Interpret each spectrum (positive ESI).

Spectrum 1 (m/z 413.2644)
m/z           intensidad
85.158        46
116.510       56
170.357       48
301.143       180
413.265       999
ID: Tentatively Diisooctyl phthalate, CC(C)CCCCCOC(=O)c1ccccc1C(=O)OCCCCCC(C)C or a related isomer (C24H38O4, [M+Na]+). Likely class: Benzene and substituted derivatives. A better scan would help confirm this. Estimated probability 0.62. tR 4.3 min.
Annotated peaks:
- 413.265 C24H38NaO4+ (precursor)
- 301.143 C16H22NaO4+ (C8H16 lost)
Ranked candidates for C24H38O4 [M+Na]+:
- 0.30 Dioctyl Phthalate, CCCCCCCCOC(=O)c1ccccc1C(=O)OCCCCCCCC
- 0.09 Diisooctyl phthalate, CC(C)CCCCCOC(=O)c1ccccc1C(=O)OCCCCCC(C)C
- 0.61 not listed

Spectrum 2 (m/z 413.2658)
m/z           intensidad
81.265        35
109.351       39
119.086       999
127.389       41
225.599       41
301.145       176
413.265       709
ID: C24H38NaO4+; most likely C24H38O4 as [M+Na]+. No structure assigned. Likely class: Benzene and substituted derivatives. Estimated probability 0.89. tR 6.0 min.
Annotated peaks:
- 413.265 C24H38NaO4+ (precursor)
- 301.145 C16H22NaO4+ (C8H16 lost)
- 119.086 C9H11+
Ranked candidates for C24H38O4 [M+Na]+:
- 0.30 Bis(2-ethylhexyl) terephthalate, CCCCC(CC)COC(=O)c1ccc(C(=O)OCC(CC)CCCC)cc1
- 0.14 dioctyl benzene-1,4-dicarboxylate, CCCCCCCCOC(=O)c1ccc(C(=O)OCCCCCCCC)cc1
- 0.04 bis(2-ethylhexyl) benzene-1,3-dicarboxylate, CCCCC(CC)COC(=O)c1cccc(C(=O)OCC(CC)CCCC)c1
- 0.52 not listed

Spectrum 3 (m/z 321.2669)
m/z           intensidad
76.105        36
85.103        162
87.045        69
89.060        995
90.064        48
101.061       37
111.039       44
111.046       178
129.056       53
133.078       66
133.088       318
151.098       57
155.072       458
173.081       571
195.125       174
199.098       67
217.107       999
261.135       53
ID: The ion is C17H37O5+. tR 5.7 min.

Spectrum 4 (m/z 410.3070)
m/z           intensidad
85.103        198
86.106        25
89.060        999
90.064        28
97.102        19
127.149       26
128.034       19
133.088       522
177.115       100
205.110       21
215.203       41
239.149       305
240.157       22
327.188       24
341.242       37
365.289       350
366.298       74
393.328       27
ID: C20H44NO7+; most likely C20H40O7 as [M+NH4]+. No structure assigned. Estimated probability 0.90. tR 6.4 min.
Annotated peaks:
- 365.289 C19H41O6+ (CH3NO lost)
- 239.149 C10H23O6+ (C10H21NO lost)
- 215.203 C13H27O2+ (C7H17NO5 lost)
- 177.115 C8H17O4+
- 133.088 C6H13O3+
- 89.060 C4H9O2+
- 85.103 C6H13+
Ranked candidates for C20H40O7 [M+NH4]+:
- 0.14 CCCCCCCCCOCCOCCOCCOCCOCCOC=O (in silico)
- 0.86 not listed

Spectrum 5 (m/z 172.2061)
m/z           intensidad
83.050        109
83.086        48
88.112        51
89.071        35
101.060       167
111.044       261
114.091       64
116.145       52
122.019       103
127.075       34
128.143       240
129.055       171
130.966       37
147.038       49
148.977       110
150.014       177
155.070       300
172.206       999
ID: Best ion formula, uncertain: C11H26N+. This spectrum alone may not be enough to confirm it. Much of the strong signal is not assigned to this ion. tR 5.1 min.

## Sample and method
Organism or sample type: Homo sapiens
Instrument: Q Exactive
Study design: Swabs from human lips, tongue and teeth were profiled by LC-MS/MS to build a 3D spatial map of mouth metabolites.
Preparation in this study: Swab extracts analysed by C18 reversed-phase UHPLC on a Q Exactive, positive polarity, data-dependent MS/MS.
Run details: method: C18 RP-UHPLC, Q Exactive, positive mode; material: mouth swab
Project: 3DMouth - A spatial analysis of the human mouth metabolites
Keywords: Human, Swab, Mouth, Teeth
MassIVE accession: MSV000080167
